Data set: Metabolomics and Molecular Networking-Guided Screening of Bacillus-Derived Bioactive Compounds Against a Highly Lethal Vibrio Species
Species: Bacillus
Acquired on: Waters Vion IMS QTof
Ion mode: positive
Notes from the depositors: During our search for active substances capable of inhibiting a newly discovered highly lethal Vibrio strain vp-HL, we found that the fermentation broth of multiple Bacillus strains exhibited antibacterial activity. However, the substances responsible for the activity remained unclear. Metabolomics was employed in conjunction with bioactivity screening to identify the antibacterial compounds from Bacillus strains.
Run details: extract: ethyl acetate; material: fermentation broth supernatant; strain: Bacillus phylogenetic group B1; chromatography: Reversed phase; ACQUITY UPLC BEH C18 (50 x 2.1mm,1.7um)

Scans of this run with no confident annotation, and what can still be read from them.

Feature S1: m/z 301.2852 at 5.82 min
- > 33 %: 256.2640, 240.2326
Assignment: Ion formula C17H37N2O2+; adduct and structure open. This scan alone may not settle the call. Estimated probability 0.91.
Peak assignments: 240.2326 = C15H30NO+ (loss of C2H7NO) | 256.2640 = C16H34NO+ (loss of CH3NO)

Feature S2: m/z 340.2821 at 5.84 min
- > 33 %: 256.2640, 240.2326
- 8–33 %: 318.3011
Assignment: Likely formula C18H39NO3 ([M+Na]+, ion C18H39NNaO3+). Likely class: Organonitrogen compounds. This ion alone may not settle the call. Estimated probability 0.78.
Peak assignments: 240.2326 = C15H30NO+ | 256.2640 = C16H34NO+ (loss of C2H5NaO2)

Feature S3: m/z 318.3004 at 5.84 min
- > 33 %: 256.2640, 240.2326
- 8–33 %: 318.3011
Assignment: Ion formula C18H40NO3+; adduct and structure open. Estimated probability 0.99.
Peak assignments: 240.2326 = C15H30NO+ (loss of C3H10O2) | 256.2640 = C16H34NO+ (loss of C2H6O2) | 318.3011 = C18H40NO3+ (precursor)
